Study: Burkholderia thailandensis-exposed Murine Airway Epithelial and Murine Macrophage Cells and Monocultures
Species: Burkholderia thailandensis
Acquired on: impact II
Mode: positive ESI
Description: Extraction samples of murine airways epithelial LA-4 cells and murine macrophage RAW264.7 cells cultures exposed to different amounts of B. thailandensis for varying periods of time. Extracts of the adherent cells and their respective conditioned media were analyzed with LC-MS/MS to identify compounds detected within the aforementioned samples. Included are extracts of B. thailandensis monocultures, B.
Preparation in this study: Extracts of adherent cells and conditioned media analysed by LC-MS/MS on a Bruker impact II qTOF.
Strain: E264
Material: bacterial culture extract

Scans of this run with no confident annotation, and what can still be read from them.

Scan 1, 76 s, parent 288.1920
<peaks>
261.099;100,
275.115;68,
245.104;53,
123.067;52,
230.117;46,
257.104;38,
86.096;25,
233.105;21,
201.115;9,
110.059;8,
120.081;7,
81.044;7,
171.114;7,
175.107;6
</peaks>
Ion formula probably C13H26N3O4+. Some main peaks are unassigned, so the spectrum may be mixed.

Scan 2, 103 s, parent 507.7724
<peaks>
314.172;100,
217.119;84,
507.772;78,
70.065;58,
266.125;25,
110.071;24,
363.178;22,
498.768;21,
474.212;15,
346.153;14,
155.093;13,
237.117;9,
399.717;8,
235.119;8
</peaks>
Fragments with one fitting formula: 155.093 C6H11N4O+, 110.071 C5H8N3+, 70.065 C4H8N+. No confident formula. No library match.

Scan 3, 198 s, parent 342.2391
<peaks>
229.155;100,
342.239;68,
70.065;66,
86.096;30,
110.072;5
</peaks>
[M+H]+ of C17H31N3O4; probably diprotin A, CCC(C)C(N)C(=O)N1CCCC1C(=O)NC(C(=O)O)C(C)CC or a near isomer.
Annotated peaks: m/z 70.065 C4H8N+; m/z 86.096 C5H12N+; m/z 110.072 C5H8N3+; m/z 229.155 C11H21N2O3+ (loss of C6H11NO); m/z 342.239 precursor

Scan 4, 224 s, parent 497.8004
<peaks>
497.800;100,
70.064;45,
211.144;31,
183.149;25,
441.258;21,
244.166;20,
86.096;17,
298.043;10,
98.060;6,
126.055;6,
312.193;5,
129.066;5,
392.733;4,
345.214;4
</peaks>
Fragments with one fitting formula: 129.066 C5H9N2O2+, 126.055 C6H8NO2+, 98.060 C5H8NO+, 86.096 C5H12N+. No confident formula. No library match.

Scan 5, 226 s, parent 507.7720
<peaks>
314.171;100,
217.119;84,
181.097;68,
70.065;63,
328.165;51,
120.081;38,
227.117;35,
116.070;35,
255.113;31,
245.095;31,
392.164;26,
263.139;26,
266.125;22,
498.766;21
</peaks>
Fragments with one fitting formula: 120.081 C8H10N+, 116.070 C5H10NO2+, 70.065 C4H8N+. No confident formula. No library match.

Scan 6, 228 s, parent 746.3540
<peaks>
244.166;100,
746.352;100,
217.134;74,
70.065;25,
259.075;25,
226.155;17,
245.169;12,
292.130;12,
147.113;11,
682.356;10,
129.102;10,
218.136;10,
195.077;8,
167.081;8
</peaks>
C35H52N7O9S+; most likely C35H51N7O9S as [M+H]+. No structure assigned.
Annotated peaks: m/z 70.065 C4H8N+; m/z 129.102 C6H13N2O+; m/z 147.113 C6H15N2O2+; m/z 167.081 C8H11N2O2+; m/z 195.077 C9H11N2O3+; m/z 217.134 C13H17N2O+; m/z 226.155 C11H20N3O2+; m/z 244.166 C11H22N3O3+; m/z 682.356 C34H48N7O8+ (loss of CH4OS); m/z 746.352 precursor
Ranked candidates for C35H51N7O9S [M+H]+: CS(=O)CCC(NC(=O)C1CCC(=O)N1)C(=O)N1CCCC1C(=O)NC(Cc1ccccc1)C(=O)N1CCCC1C(=O)NC(CCCCN)C(=O)O (in silico) 0.20; none of these 0.80

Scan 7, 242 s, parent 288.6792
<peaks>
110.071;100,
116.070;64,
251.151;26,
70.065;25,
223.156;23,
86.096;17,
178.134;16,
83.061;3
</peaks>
Fragments with one fitting formula: 86.096 C5H12N+, 70.065 C4H8N+. No confident formula. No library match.

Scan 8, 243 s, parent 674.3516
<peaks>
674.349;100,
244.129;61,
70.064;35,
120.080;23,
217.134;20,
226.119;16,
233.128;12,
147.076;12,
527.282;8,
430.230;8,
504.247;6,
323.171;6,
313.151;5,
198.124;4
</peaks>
[M+H]+ of C32H47N7O9; a weak lead is CC(C)C(NC(=O)C(CO)NC(=O)C(CCC(N)=O)NC(=O)C1CCCN1C(=O)C1CCCN1C(=O)C(N)Cc1ccccc1)C(=O)O or something close to it.
Annotated peaks: m/z 70.064 C4H8N+; m/z 120.080 C8H10N+; m/z 147.076 C5H11N2O3+; m/z 198.124 C9H16N3O2+; m/z 217.134 C13H17N2O+; m/z 226.119 C10H16N3O3+; m/z 233.128 C13H17N2O2+; m/z 244.129 C10H18N3O4+; m/z 313.151 C13H21N4O5+; m/z 323.171 C15H23N4O4+; m/z 430.230 C18H32N5O7+; m/z 527.282 C23H39N6O8+ (loss of C9H9NO); m/z 674.349 precursor
Ranked candidates for C32H47N7O9 [M+H]+: CC(C)C(NC(=O)C(CO)NC(=O)C(CCC(N)=O)NC(=O)C1CCCN1C(=O)C1CCCN1C(=O)C(N)Cc1ccccc1)C(=O)O 0.27; CC(N)C(=O)NC(C(=O)N1CCCC1C(=O)NC(Cc1ccc(O)cc1)C(=O)N1CCCC1C(=O)NC(CCC(N)=O)C(=O)O)C(C)C 0.05; CC(C)C(NC(=O)C1CCCN1C(=O)C(N)Cc1ccccc1)C(=O)NC(CO)C(=O)N1CCCC1C(=O)NC(CCC(N)=O)C(=O)O (in silico) 0.04; none of these 0.64

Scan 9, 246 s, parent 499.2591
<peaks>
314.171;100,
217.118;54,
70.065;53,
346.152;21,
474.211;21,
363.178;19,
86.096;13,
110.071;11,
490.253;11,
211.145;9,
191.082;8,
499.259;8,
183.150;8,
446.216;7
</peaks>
Fragments with one fitting formula: 110.071 C5H8N3+, 86.096 C5H12N+, 70.065 C4H8N+. No confident formula. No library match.

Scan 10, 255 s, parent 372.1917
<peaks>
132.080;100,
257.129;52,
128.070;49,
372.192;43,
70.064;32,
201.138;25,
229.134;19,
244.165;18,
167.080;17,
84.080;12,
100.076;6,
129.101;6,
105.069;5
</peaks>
C20H26N3O4+; most likely C20H25N3O4 as [M+H]+. No structure assigned. Class: Carboxylic acids and derivatives.
Annotated peaks: m/z 70.064 C4H8N+; m/z 84.080 C5H10N+; m/z 100.076 C5H10NO+; m/z 105.069 C8H9+; m/z 128.070 C6H10NO2+; m/z 129.101 C6H13N2O+; m/z 132.080 C9H10N+; m/z 229.134 C14H17N2O+ (loss of C6H9NO3); m/z 257.129 C15H17N2O2+ (loss of C5H9NO2); m/z 372.192 precursor

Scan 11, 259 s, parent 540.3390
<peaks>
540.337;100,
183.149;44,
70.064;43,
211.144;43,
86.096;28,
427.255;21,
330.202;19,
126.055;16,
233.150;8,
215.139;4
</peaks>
[M+H]+ of C26H45N5O7; a weak lead is CCC(C)C(N)C(=O)N1CCCC1C(=O)N1CCCC1C(=O)NC(CC(C)C)C(=O)NC(C(=O)O)C(C)O or something close to it.
Annotated peaks: m/z 70.064 C4H8N+; m/z 86.096 C5H12N+; m/z 126.055 C6H8NO2+; m/z 183.149 C10H19N2O+; m/z 211.144 C11H19N2O2+; m/z 215.139 C10H19N2O3+; m/z 233.150 C10H21N2O4+; m/z 330.202 C15H28N3O5+; m/z 427.255 C20H35N4O6+ (loss of C6H11NO); m/z 540.337 precursor
Ranked candidates for C26H45N5O7 [M+H]+: CCC(C)C(N)C(=O)N1CCCC1C(=O)N1CCCC1C(=O)NC(CC(C)C)C(=O)NC(C(=O)O)C(C)O 0.28; CCC(C)C(N)C(=O)N1CCCC1C(=O)N1CCCC1C(=O)NC(C(=O)NC(C(=O)O)C(C)O)C(C)CC (in silico) 0.03; CC(C)CC(N)C(=O)N1CCCC1C(=O)N1CCCC1C(=O)NC(CC(C)C)C(=O)NC(C(=O)O)C(C)O (in silico) 0.03; none of these 0.66

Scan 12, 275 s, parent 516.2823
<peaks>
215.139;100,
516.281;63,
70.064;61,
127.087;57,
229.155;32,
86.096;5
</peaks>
Ion formula C26H38N5O6+; adduct and structure open. A better scan would help confirm this.
Annotated peaks: m/z 70.064 C4H8N+; m/z 86.096 C5H12N+; m/z 127.087 C6H11N2O+; m/z 215.139 C10H19N2O3+; m/z 229.155 C11H21N2O3+; m/z 516.281 precursor

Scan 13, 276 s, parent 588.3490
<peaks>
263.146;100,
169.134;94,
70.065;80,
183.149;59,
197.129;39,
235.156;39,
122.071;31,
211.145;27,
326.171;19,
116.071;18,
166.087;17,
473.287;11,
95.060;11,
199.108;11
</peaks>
Ion formula probably C29H46N7O6+.
Annotated peaks: m/z 70.065 C4H8N+; m/z 95.060 C5H7N2+; m/z 116.071 C5H10NO2+; m/z 122.071 C6H8N3+; m/z 166.087 C9H12NO2+; m/z 169.134 C9H17N2O+; m/z 183.149 C10H19N2O+; m/z 197.129 C10H17N2O2+; m/z 199.108 C9H15N2O3+; m/z 211.145 C11H19N2O2+; m/z 235.156 C12H19N4O+; m/z 263.146 C8H19N6O4+; m/z 326.171 C15H24N3O5+; m/z 473.287 C24H37N6O4+ (loss of C5H9NO2)

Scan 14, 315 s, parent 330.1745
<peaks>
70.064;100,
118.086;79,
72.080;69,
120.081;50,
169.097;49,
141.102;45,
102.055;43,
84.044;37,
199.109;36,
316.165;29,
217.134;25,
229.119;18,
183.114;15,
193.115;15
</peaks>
Fragments with one fitting formula: 141.102 C7H13N2O+, 120.081 C8H10N+, 118.086 C5H12NO2+, 102.055 C4H8NO2+, 84.044 C4H6NO+, 72.080 C4H10N+. No confident formula. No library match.

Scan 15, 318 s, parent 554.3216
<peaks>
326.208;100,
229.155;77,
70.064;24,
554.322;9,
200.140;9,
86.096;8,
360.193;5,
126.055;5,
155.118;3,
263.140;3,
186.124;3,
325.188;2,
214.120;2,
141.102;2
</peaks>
C26H44N5O8+; most likely C26H43N5O8 as [M+H]+. No structure assigned.
Annotated peaks: m/z 70.064 C4H8N+; m/z 86.096 C5H12N+; m/z 126.055 C6H8NO2+; m/z 200.140 C9H18N3O2+; m/z 229.155 C11H21N2O3+; m/z 326.208 C16H28N3O4+; m/z 554.322 precursor
Ranked candidates for C26H43N5O8 [M+H]+: CCC(C)C(NC(=O)C1CCCN1C(=O)C1CCCN1C(=O)C(NC(=O)C(N)CC(=O)O)C(C)CC)C(=O)O (in silico) 0.08; CCC(C)C(NC(=O)C(N)CC(=O)O)C(=O)N1CCCC1C(=O)N1CCCC1C(=O)NC(CC(C)C)C(=O)O (in silico) 0.03; none of these 0.89

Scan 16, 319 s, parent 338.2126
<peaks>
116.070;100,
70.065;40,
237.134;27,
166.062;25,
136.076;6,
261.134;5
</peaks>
Fragments with one fitting formula: 136.076 C8H10NO+, 116.070 C5H10NO2+. No confident formula. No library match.

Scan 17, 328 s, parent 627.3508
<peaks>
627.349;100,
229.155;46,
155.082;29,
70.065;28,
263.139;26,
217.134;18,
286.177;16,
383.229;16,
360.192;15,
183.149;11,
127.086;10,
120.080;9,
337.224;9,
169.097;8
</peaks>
[M+H]+ of C32H46N6O7; probably Isoleucine, L-prolyl-phenylalanyl-prolylglycyl-prolyl-, CCC(C)C(NC(=O)C1CCCN1C(=O)CNC(=O)C1CCCN1C(=O)C(Cc1ccccc1)NC(=O)C1CCCN1)C(=O)O or a near isomer.
Annotated peaks: m/z 70.065 C4H8N+; m/z 120.080 C8H10N+; m/z 127.086 C6H11N2O+; m/z 155.082 C7H11N2O2+; m/z 169.097 C8H13N2O2+; m/z 183.149 C10H19N2O+; m/z 217.134 C13H17N2O+; m/z 229.155 C11H21N2O3+; m/z 263.139 C14H19N2O3+; m/z 286.177 C13H24N3O4+; m/z 337.224 C17H29N4O3+; m/z 360.192 C19H26N3O4+; m/z 383.229 C18H31N4O5+; m/z 627.349 precursor
Ranked candidates for C32H46N6O7 [M+H]+: Isoleucine, L-prolyl-phenylalanyl-prolylglycyl-prolyl-, CCC(C)C(NC(=O)C1CCCN1C(=O)CNC(=O)C1CCCN1C(=O)C(Cc1ccccc1)NC(=O)C1CCCN1)C(=O)O 0.72; none of these 0.28

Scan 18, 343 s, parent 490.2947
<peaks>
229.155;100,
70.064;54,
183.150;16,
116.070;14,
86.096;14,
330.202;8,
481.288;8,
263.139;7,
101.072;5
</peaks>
Fragments with one fitting formula: 116.070 C5H10NO2+, 86.096 C5H12N+. No confident formula. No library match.

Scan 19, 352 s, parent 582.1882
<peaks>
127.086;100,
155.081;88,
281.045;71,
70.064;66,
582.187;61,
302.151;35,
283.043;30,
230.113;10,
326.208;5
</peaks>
Fragments with one fitting formula: 155.081 C7H11N2O2+, 127.086 C6H11N2O+. No confident formula. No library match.

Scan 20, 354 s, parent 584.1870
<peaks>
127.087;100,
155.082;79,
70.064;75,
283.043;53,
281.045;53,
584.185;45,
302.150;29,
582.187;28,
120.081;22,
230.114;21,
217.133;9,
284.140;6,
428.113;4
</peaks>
Fragments with one fitting formula: 155.082 C7H11N2O2+, 127.087 C6H11N2O+, 120.081 C8H10N+. No confident formula. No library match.

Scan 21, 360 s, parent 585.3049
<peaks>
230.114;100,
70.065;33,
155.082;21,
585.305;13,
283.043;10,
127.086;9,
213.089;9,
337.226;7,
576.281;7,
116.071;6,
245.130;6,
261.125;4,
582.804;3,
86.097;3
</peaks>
Fragments with one fitting formula: 155.082 C7H11N2O2+, 127.086 C6H11N2O+, 116.071 C5H10NO2+, 70.065 C4H8N+. No confident formula. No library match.

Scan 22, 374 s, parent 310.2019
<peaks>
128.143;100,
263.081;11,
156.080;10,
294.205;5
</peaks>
Ion formula probably C17H28NO4+.
Annotated peaks: m/z 128.143 C8H18N+ (loss of C9H10O4)

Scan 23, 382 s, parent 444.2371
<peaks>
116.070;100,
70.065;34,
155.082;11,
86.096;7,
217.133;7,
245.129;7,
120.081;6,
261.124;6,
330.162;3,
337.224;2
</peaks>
Fragments with one fitting formula: 155.082 C7H11N2O2+, 120.081 C8H10N+, 116.070 C5H10NO2+, 86.096 C5H12N+. No confident formula. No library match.

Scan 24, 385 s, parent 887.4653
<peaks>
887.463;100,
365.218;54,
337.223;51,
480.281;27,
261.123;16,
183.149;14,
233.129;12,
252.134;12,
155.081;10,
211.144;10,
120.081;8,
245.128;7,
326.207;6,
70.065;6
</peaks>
C46H63N8O10+; most likely C46H62N8O10 as [M+H]+. No structure assigned. Class: Carboxylic acids and derivatives.
Annotated peaks: m/z 70.065 C4H8N+; m/z 120.081 C8H10N+; m/z 155.081 C7H11N2O2+; m/z 183.149 C10H19N2O+; m/z 211.144 C11H19N2O2+; m/z 233.129 C13H17N2O2+; m/z 245.128 C14H17N2O2+; m/z 252.134 C12H18N3O3+; m/z 261.123 C14H17N2O3+; m/z 326.207 C16H28N3O4+; m/z 337.223 C17H29N4O3+; m/z 887.463 precursor
Ranked candidates for C46H62N8O10 [M+H]+: CCC(C)C(NC(=O)C1CCCN1C(=O)CNC(=O)C1CCCN1C(=O)C(Cc1ccccc1)NC(=O)C1CCCN1C(=O)C(N)Cc1ccc(O)cc1)C(=O)N1CCCC1C(=O)O 0.30; CC(C)CC(NC(=O)C1CCCN1C(=O)CNC(=O)C1CCCN1C(=O)C(Cc1ccccc1)NC(=O)C1CCCN1C(=O)C(N)Cc1ccc(O)cc1)C(=O)N1CCCC1C(=O)O (in silico) 0.03; none of these 0.67

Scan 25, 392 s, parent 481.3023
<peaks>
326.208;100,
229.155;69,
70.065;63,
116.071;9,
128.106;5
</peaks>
Fragments with one fitting formula: 116.071 C5H10NO2+, 70.065 C4H8N+. Tentative formulas, best first: C24H41N4O6+ (score 0.21, explains 100%). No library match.

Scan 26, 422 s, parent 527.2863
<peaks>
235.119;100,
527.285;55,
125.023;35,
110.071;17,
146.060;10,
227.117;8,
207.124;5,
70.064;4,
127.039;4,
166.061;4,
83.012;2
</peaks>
Fragments with one fitting formula: 125.023 C6H5O3+, 110.071 C5H8N3+. Tentative formulas, best first: C28H39N4O6+ (score 0.15, explains 94%). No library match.

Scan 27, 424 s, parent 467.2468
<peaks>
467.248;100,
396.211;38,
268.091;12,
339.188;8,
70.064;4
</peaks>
Ion formula probably C26H35N4O2S+. A better scan would help confirm this.
Annotated peaks: m/z 70.064 C4H8N+; m/z 268.091 C15H14N3S+ (loss of C11H21NO2); m/z 339.188 C21H27N2S+ (loss of C5H8N2O2); m/z 396.211 C23H30N3OS+ (loss of C3H5NO); m/z 467.248 precursor

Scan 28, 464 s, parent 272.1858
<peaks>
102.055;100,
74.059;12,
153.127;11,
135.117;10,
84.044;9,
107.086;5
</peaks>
[M+H]+ of C14H25NO4; probably 3-hydroxy-C10-homoserine lactone, CCCCCCCC(O)CC(=O)NC1CCOC1=O or a near isomer.
Annotated peaks: m/z 74.059 C3H8NO+ (loss of C11H18O3); m/z 84.044 C4H6NO+ (loss of C10H20O3); m/z 102.055 C4H8NO2+ (loss of C10H18O2); m/z 107.086 C8H11+ (loss of C6H15NO4); m/z 135.117 C10H15+ (loss of C4H11NO4); m/z 153.127 C10H17O+ (loss of C4H9NO3)
Ranked candidates for C14H25NO4 [M+H]+: 3-hydroxy-C10-homoserine lactone, CCCCCCCC(O)CC(=O)NC1CCOC1=O 0.48; CCCCCCC(O)CCC(=O)NC1CCOC1=O (in silico) 0.07; none of these 0.45

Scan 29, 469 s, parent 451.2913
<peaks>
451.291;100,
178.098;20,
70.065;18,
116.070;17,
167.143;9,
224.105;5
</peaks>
Fragments with one fitting formula: 167.143 C11H19O+, 116.070 C5H10NO2+, 70.065 C4H8N+. Tentative formulas, best first: C23H39N4O5+ (score 0.22, explains 100%). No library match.
